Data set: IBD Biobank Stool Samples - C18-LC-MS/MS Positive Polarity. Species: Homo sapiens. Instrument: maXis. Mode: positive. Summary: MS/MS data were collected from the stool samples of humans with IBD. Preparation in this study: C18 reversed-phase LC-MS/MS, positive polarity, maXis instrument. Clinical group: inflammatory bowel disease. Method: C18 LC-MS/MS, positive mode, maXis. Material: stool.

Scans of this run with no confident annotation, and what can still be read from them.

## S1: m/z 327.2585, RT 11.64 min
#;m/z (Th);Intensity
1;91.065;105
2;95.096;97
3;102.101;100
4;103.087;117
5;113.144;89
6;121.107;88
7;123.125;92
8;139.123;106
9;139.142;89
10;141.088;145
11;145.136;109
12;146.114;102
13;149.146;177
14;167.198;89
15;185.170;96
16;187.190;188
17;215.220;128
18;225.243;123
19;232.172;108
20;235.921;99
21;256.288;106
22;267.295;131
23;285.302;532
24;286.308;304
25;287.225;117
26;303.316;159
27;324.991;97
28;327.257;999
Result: By mass alone: 139.123 C8H15N2+. Formula: undetermined. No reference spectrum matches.

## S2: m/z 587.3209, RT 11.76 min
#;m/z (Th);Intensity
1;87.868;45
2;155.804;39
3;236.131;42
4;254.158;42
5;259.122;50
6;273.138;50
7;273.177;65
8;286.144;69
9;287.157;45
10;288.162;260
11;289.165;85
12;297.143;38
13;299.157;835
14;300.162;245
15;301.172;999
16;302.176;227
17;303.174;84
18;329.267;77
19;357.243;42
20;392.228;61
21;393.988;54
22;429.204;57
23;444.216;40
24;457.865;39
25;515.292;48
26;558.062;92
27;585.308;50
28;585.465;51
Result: Ion formula probably C34H43N4O5+.

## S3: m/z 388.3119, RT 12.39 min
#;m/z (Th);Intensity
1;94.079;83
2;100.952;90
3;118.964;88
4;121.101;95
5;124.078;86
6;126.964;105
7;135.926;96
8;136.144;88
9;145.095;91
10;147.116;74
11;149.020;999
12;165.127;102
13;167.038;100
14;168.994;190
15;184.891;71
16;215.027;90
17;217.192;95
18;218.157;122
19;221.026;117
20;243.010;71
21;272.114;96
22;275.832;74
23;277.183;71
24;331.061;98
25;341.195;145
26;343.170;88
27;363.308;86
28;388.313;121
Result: By mass alone: 165.127 C11H17O+, 121.101 C9H13+. Formula: undetermined. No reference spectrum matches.

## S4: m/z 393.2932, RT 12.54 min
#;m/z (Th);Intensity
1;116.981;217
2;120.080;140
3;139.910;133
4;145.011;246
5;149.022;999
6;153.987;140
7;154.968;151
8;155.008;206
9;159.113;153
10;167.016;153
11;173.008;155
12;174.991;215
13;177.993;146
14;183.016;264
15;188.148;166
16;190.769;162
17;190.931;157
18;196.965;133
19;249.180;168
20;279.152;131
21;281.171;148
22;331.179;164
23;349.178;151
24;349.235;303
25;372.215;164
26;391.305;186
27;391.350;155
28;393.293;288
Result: By mass alone: 159.113 C7H15N2O2+, 120.080 C8H10N+. Formula: undetermined. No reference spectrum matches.

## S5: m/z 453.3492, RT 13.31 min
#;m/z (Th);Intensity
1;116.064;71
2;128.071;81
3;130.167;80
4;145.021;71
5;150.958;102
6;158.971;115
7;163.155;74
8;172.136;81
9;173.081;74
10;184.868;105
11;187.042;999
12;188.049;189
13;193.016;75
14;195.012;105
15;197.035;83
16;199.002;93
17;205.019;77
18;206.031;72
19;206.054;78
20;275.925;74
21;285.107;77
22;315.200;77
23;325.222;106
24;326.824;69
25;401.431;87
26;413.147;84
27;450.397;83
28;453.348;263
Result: By mass alone: 173.081 C9H9N4+, 163.155 C6H19N4O+. Formula: undetermined. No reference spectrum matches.

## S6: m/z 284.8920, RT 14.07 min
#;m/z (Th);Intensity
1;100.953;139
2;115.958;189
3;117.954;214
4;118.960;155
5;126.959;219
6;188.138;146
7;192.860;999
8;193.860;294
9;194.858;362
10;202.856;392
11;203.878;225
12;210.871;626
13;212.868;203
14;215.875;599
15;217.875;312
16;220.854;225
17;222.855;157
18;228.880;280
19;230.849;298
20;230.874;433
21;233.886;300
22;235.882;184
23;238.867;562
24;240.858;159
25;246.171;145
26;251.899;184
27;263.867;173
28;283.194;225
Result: Reads as inorganic or metal-containing ion. Estimated probability 0.65.

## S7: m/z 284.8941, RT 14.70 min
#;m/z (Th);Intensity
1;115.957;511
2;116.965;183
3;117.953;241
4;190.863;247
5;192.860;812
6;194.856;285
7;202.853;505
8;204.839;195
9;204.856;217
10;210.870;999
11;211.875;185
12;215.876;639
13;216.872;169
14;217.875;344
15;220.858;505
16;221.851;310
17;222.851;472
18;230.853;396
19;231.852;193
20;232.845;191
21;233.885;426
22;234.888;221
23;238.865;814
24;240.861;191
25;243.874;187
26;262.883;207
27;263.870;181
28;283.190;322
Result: Reads as inorganic or metal-containing ion. Estimated probability 0.65.

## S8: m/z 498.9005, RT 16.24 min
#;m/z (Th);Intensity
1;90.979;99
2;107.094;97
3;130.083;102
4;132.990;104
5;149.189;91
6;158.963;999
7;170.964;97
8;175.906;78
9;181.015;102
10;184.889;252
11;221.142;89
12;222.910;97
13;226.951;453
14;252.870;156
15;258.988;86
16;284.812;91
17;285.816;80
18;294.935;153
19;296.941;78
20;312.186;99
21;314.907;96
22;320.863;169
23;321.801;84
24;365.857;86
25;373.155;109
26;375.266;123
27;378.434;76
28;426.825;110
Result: Reads as inorganic or metal-containing ion. Estimated probability 0.65.
